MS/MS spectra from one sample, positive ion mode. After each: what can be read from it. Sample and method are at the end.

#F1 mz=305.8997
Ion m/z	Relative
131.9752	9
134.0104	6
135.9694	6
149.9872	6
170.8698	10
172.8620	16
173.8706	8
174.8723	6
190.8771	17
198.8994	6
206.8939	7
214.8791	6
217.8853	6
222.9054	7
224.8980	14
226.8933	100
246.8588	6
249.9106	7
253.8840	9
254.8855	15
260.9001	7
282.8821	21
Likely inorganic or metal-containing ion. RT = 12.5 min

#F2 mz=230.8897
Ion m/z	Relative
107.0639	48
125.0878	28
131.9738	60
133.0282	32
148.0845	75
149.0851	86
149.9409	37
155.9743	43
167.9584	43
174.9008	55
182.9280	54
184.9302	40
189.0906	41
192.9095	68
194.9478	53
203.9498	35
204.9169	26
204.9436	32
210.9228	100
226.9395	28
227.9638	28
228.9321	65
Likely inorganic or metal-containing ion. RT = 12.7 min

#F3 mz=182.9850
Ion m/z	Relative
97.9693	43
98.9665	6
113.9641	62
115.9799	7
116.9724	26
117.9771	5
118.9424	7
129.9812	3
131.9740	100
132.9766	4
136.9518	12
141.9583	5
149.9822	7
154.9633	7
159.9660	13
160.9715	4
Likely inorganic or metal-containing ion. RT = 12.6 min

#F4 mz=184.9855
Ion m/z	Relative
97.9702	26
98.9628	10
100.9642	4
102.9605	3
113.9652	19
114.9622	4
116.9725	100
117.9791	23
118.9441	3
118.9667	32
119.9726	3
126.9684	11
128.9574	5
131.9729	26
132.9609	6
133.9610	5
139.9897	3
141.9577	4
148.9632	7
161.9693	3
Likely inorganic or metal-containing ion. RT = 12.4 min

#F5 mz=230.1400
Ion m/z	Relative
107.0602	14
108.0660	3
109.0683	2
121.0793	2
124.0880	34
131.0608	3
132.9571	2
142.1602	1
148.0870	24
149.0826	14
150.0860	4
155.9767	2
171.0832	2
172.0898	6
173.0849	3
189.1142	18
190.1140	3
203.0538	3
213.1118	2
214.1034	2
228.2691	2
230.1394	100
Ion formula probably C12H16N5+. Another ion of the same compound would help confirm this. RT = 12.3 min

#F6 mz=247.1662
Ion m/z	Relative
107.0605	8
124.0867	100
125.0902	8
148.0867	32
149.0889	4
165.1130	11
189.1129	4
Ion formula probably C12H19N6+. RT = 12.2 min.
Annotated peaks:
m/z 189.1129 C10H13N4+
m/z 165.1130 C8H13N4+
m/z 148.0867 C8H10N3+
m/z 124.0867 C6H10N3+
m/z 107.0605 C6H7N2+

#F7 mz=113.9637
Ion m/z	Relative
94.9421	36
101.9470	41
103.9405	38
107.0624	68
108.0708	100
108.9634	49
Likely inorganic or metal-containing ion. A better scan would help confirm this. RT = 12.4 min

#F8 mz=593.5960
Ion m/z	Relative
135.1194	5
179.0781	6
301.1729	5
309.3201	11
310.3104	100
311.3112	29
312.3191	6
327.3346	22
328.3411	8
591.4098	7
Ion formula probably C38H77N2O2+. The call may need more than this one scan. RT = 11.9 min.
Possible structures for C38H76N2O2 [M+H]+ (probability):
45% CCCCCCCCCCCCCCCCCC(=O)NCCNC(=O)CCCCCCCCCCCCCCCCC
3% N-(2-aminoethyl)-N-octadecanoyloctadecanamide, CCCCCCCCCCCCCCCCCC(=O)N(CCN)C(=O)CCCCCCCCCCCCCCCCC
52% something else
Annotated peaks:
m/z 310.3104 C20H40NO+

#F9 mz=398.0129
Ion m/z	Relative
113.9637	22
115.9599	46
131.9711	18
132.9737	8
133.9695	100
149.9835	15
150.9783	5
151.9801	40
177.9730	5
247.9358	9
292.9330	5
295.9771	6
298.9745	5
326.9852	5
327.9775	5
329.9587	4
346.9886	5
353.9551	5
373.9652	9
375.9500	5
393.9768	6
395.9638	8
Likely inorganic or metal-containing ion. RT = 12.8 min

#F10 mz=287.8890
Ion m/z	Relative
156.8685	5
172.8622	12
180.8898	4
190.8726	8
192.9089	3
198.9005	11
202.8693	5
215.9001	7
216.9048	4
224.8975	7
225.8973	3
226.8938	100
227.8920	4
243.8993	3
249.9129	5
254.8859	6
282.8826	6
Likely inorganic or metal-containing ion. RT = 12.6 min

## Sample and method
Organism listed for the study: Chordata
Mass spectrometer: maXis
Animal group: birds
Extract: methanol (100%)
Method: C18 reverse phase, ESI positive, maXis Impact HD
Health: no disease reported
Material: feces (bile acid extract)
Title: TEST Bile Acids
Accession: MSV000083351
